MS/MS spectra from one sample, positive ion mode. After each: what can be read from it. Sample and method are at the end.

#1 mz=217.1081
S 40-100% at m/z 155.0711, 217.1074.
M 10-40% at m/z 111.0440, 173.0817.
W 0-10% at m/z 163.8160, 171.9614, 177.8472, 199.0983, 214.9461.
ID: Tentative composition C10H17O5+. The call may need more than this one scan. tR 4.1 min.
Fragment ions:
217.1074: C10H17O5+ (precursor)
199.0983: C10H15O4+ (loss of H2O)
173.0817: C8H13O4+ (loss of C2H4O)
155.0711: C8H11O3+ (loss of C2H6O2)
111.0440: C6H7O2+ (loss of C4H10O3)
Structure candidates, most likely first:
bis(2-hydroxyethyl) hexanedioate, O=C(CCCCC(=O)OCCO)OCCO as [M+H-H2O]+, p=7%
Lactone G (AA-DEG), O=C1CCCCC(=O)OCCOCCO1 as [M+H]+, p=7%
6-[2-(2-hydroxyethoxy)ethoxy]-6-oxohexanoic acid, O=C(O)CCCCC(=O)OCCOCCO as [M+H-H2O]+, p=5%
other, p=81%

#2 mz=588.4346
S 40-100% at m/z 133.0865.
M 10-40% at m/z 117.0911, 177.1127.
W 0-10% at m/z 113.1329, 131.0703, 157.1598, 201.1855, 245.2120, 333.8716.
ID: Tentatively CCCCCCCCOCCOCCOCCOCCOCCOCCOCCOCCOCCOCCO (C28H58O11, [M+NH4]+). tR 4.4 min.
Fragment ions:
245.2120: C14H29O3+
201.1855: C12H25O2+
177.1127: C8H17O4+
157.1598: C10H21O+
133.0865: C6H13O3+
131.0703: C6H11O3+
117.0911: C6H13O2+
113.1329: C8H17+
Structure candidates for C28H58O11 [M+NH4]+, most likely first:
CCCCCCCCOCCOCCOCCOCCOCCOCCOCCOCCOCCOCCO, p=59%
CCCCC(CC)COCCOCCOCCOCCOCCOCCOCCOCCOCCOCCO, p=5%
other, p=36%

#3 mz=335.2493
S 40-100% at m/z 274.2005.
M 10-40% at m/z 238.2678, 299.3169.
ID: Tentative composition C23H31N2+. Some main peaks are unassigned, so the spectrum may be mixed. tR 4.0 min.

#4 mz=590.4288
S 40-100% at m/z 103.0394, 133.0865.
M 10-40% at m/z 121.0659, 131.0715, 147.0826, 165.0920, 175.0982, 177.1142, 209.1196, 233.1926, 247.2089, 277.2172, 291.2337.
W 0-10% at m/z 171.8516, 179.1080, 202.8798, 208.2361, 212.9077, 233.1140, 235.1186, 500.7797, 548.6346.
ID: [M+NH4]+ of C31H56O9; a weak lead is CCCCCCCCCc1ccc(OCCOCCOCCOCCOCCOCCOCCOCCO)cc1 or something close to it. tR 4.1 min.
Fragment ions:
291.2337: C19H31O2+
277.2172: C18H29O2+
235.1186: C10H19O6+
179.1080: C11H15O2+
165.0920: C10H13O2+
131.0715: C6H11O3+
121.0659: C8H9O+
103.0394: C4H7O3+
Structure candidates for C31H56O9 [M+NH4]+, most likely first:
CCCCCCCCCc1ccc(OCCOCCOCCOCCOCCOCCOCCOCCO)cc1, p=13%
CCCCCCC(C)(C)c1ccc(OCCOCCOCCOCCOCCOCCOCCOCCO)cc1, p=11%
other, p=76%

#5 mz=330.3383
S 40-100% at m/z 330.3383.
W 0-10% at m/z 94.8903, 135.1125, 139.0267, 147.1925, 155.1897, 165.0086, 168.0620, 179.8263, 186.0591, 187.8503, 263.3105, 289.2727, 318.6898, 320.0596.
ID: Tentative composition C20H44NO2+. This scan alone may not settle the call. tR 4.2 min.

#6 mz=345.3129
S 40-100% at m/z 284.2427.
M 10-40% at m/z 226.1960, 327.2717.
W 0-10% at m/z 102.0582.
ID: Tentative composition C19H41N2O3+. This scan alone may not settle the call. Some main peaks are unassigned, so the spectrum may be mixed. tR 4.3 min.

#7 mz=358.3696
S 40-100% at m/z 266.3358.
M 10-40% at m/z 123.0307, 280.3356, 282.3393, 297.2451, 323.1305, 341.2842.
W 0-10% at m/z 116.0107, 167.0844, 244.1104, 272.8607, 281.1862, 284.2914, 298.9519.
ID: Tentative composition C22H48NO2+. Some main peaks are unassigned, so the spectrum may be mixed. tR 3.9 min.

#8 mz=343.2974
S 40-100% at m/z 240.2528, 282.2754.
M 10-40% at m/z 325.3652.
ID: Tentative composition C19H39N2O3+. This scan alone may not settle the call. Some main peaks are unassigned, so the spectrum may be mixed. tR 4.3 min.

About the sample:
Sample origin: Homo sapiens
Acquired on: LTQ Orbitrap Velos
Study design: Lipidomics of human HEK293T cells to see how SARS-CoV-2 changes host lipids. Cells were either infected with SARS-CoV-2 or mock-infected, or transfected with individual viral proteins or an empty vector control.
Material: cells
Time: 48 h
Treatment: viral protein orf9c plasmid
Strain: HEK293T
Project: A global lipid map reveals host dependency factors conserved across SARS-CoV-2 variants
